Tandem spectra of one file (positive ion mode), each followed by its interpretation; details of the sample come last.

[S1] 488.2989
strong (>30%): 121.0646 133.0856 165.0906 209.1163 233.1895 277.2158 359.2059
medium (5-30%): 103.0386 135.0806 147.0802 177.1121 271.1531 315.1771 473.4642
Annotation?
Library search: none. No formula scored well. Small ions: 135.0806 C9H11O+, 121.0646 C8H9O+, 103.0386 C4H7O3+. Eluted at 890 s.

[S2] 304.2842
strong (>30%): 304.2842 [precursor]
medium (5-30%): 122.0810 [C4H12NO3+] 256.2631 [C16H34NO+ (loss of CH4O2)]
weak (<5%): 118.0861 [C5H12NO2+] 233.1503 286.2737 [C17H36NO2+ (loss of H2O)]
Identity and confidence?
[M+H]+ of C17H37NO3; a weak lead is N,N-bis(2-hydroxyethyl)tridecan-1-amine oxide, CCCCCCCCCCCCC[N+]([O-])(CCO)CCO or something close to it. Estimated probability 0.52. Eluted at 893 s.
Ranked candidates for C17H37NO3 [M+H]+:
  39% N,N-bis(2-hydroxyethyl)tridecan-1-amine oxide, CCCCCCCCCCCCC[N+]([O-])(CCO)CCO
  61% not listed

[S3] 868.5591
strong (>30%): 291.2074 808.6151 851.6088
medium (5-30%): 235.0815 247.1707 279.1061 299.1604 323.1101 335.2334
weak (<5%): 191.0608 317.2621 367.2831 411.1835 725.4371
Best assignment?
Composition C43H82NO16+; not identified further. This scan alone may not settle the call. Much of the strong signal is not assigned to this ion. Eluted at 894 s.

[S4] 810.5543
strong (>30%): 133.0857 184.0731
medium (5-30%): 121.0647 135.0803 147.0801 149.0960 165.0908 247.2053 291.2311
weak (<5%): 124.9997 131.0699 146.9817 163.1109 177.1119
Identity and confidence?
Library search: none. No formula scored well. Small ions: 149.0960 C10H13O+, 135.0803 C9H11O+, 133.0857 C6H13O3+, 121.0647 C8H9O+. Eluted at 895 s.

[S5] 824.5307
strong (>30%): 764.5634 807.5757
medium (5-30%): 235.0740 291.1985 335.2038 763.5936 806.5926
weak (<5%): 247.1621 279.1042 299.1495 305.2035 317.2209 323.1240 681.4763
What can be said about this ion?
Composition C41H78NO15+; not identified further. This scan alone may not settle the call. Much of the strong signal is not assigned to this ion. Eluted at 896 s.

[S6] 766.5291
strong (>30%): 133.0856 [C6H13O3+] 247.2050 [C17H27O+] 291.2312 [C19H31O2+]
medium (5-30%): 121.0645 [C8H9O+] 131.0700 [C6H11O3+] 147.0800 [C10H11O+] 149.0958 [C10H13O+] 165.0907 [C10H13O2+] 177.1117 [C8H17O4+] 184.0730 [C9H12O4+•] 209.1169 [C12H17O3+] 273.2203 [C19H29O+]
weak (<5%): 163.1113 [C11H15O+] 191.1065 [C12H15O2+]
Best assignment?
[M+NH4]+ of C39H72O13; a weak lead is CCCCCCCCCc1ccc(OCCOCCOCCOCCOCCOCCOCCOCCOCCOCCOCCOCCO)cc1 or something close to it. Likely class: Phenol ethers. Estimated probability 0.53. Eluted at 901 s.
Ranked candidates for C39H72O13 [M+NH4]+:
  32% CCCCCCCCCc1ccc(OCCOCCOCCOCCOCCOCCOCCOCCOCCOCCOCCOCCO)cc1
  4% CCC(C)CCC(CC)c1ccc(OCCOCCOCCOCCOCCOCCOCCOCCOCCOCCOCCOCCO)cc1
  3% CCCCCCC(C)(C)c1ccc(OCCOCCOCCOCCOCCOCCOCCOCCOCCOCCOCCOCCO)cc1
  61% not listed

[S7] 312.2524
strong (>30%): 121.0646 [C8H9O+] 183.1012 [C10H15O3+ (piece *c1ccc(OCCOCCO)cc1)]
medium (5-30%): 95.0490 [C6H7O+] 165.0908 [C10H13O2+]
weak (<5%): 294.1934
What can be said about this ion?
Likely NP-40, CC(C)(C)CC(C)(C)c1ccc(OCCOCCO)cc1 (C18H30O3, [M+NH4]+). Estimated probability 0.76. Eluted at 902 s.
Ranked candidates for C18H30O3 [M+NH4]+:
  76% NP-40, CC(C)(C)CC(C)(C)c1ccc(OCCOCCO)cc1
  24% not listed

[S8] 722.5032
strong (>30%): 133.0856 [C6H13O3+] 247.2050 [C17H27O+] 291.2313 [C19H31O2+]
medium (5-30%): 121.0647 [C8H9O+] 131.0698 [C6H11O3+] 147.0802 [C10H11O+] 149.0958 [C10H13O+] 163.1116 [C11H15O+] 165.0907 [C10H13O2+] 177.1119 [C8H17O4+] 209.1167 [C12H17O3+]
weak (<5%): 175.0955 [C8H15O4+] 191.1066 [C12H15O2+] 289.2499
Annotation?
[M+NH4]+ of C37H68O12; a weak lead is CCCCCCCCCc1ccc(OCCOCCOCCOCCOCCOCCOCCOCCOCCOCCOCCO)cc1 or something close to it. Likely class: Phenol ethers. Estimated probability 0.53. Eluted at 904 s.
Ranked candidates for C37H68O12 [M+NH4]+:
  39% CCCCCCCCCc1ccc(OCCOCCOCCOCCOCCOCCOCCOCCOCCOCCOCCO)cc1
  5% CCCCCCC(C)(C)c1ccc(OCCOCCOCCOCCOCCOCCOCCOCCOCCOCCOCCO)cc1
  5% CCC(C)CCC(CC)c1ccc(OCCOCCOCCOCCOCCOCCOCCOCCOCCOCCOCCO)cc1
  4% CCCCCC(C)(CC)c1ccc(OCCOCCOCCOCCOCCOCCOCCOCCOCCOCCOCCO)cc1
  47% not listed

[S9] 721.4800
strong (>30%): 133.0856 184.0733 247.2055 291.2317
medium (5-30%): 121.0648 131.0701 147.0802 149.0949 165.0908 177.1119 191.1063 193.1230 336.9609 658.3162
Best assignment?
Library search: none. Candidate ion formulas, none certain: C48H65O5+ (72% of fragment height). Small ions: 131.0701 C6H11O3+, 121.0648 C8H9O+. Eluted at 904 s.

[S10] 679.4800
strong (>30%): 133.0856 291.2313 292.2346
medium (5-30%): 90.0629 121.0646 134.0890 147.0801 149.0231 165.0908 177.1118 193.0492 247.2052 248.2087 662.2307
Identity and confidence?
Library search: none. No formula scored well. Small ions: 121.0646 C8H9O+. Eluted at 909 s.

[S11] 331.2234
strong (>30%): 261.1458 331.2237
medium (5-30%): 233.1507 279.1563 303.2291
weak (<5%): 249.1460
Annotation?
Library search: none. Candidate ion formulas, none certain: C19H32NaO3+ (90% of fragment height). Precursor loses CO to 303.2291. Eluted at 910 s.

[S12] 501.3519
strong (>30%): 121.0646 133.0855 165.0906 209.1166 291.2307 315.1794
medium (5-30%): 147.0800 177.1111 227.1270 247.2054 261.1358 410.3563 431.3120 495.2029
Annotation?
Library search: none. Candidate ion formulas, none certain: C26H49N2O7+ (86% of fragment height). Small ions: 121.0646 C8H9O+. Eluted at 914 s.

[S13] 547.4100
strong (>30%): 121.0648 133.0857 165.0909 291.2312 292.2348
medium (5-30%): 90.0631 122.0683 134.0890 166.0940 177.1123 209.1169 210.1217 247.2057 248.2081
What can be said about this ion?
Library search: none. Candidate ion formulas, none certain: C32H55N2O5+ (80% of fragment height). Small ions: 133.0857 C6H13O3+, 121.0648 C8H9O+. Eluted at 918 s.

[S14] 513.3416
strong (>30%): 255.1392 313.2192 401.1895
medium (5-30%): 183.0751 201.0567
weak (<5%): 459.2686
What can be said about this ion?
Ion formula probably C28H49O8+. This scan alone may not settle the call. Eluted at 919 s.

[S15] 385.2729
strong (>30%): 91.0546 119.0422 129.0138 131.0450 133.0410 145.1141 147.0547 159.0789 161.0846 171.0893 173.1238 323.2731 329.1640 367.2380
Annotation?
Ion formula probably C25H37O3+. Much of the strong signal is not assigned to this ion. Eluted at 920 s.

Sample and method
Organism or sample type: Homo sapiens
MS platform: LTQ Orbitrap Velos
Preparation in this study: Lipids extracted from infected cells; LC-MS on LTQ Orbitrap Velos in positive ionization mode.
Study design: Lipidomics of human 2B4 cells mock-infected or infected with icSARS-CoV or the icSARS-CoV delta ORF6 mutant at MOI 5. Cells were harvested over a time course from 0 to 72 h post-infection, with replicates per group.
Treatment: icSARS-CoV delta ORF6 mutant infection
Method: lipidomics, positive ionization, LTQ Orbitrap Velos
Time: 48 h post-infection
Material: cells
Strain: 2B4
Dose: MOI 5
Study: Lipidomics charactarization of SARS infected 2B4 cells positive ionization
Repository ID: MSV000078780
